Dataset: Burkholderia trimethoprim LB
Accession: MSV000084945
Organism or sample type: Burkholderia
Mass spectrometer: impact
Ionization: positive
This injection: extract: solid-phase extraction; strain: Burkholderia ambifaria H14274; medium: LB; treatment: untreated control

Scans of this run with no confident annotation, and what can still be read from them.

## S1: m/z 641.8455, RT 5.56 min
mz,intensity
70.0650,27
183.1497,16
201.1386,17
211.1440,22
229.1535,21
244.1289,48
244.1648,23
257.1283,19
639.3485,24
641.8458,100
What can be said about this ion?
Small ions: 70.0650 C4H8N+. Commonly read as 70.0650 (proline immonium), though other structures fit. No formula scored well. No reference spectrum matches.

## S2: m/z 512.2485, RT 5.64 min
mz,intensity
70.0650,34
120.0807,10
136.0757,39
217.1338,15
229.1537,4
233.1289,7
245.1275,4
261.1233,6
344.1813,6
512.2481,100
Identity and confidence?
Small ions: 136.0757 C8H10NO+, 70.0650 C4H8N+. Commonly read as 136.0757 (tyrosine immonium), 70.0650 (proline immonium), though other structures fit. No formula scored well. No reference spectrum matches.

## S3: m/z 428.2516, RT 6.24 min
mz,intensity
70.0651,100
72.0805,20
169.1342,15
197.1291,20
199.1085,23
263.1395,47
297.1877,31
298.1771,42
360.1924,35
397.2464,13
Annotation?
Small ions: 169.1342 C9H17N2O+, 72.0805 C4H10N+, 70.0651 C4H8N+. Commonly read as 70.0651 (proline immonium), though other structures fit. No formula scored well. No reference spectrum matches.

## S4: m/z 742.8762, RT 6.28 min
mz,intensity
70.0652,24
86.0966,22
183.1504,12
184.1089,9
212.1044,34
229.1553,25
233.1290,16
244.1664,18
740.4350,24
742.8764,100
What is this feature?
Small ions: 86.0966 C5H12N+, 70.0652 C4H8N+. Commonly read as 86.0966 (leucine or isoleucine immonium), 70.0652 (proline immonium), though other structures fit. No formula scored well. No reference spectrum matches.

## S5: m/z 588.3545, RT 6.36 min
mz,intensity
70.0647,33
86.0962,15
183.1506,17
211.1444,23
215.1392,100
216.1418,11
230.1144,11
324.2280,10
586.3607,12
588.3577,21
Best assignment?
Small ions: 86.0962 C5H12N+, 70.0647 C4H8N+. Commonly read as 86.0962 (leucine or isoleucine immonium), 70.0647 (proline immonium), though other structures fit. No formula scored well. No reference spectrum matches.

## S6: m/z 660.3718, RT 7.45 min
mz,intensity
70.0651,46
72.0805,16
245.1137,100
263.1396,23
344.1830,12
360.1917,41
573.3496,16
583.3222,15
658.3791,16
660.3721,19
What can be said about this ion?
Tentative composition C32H50N7O8+.
Fragment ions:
m/z 660.3721 C32H50N7O8+ precursor
m/z 583.3222 C30H43N6O6+ loss of C2H7NO2
m/z 360.1917 C19H26N3O4+
m/z 263.1396 C14H19N2O3+
m/z 72.0805 C4H10N+
m/z 70.0651 C4H8N+
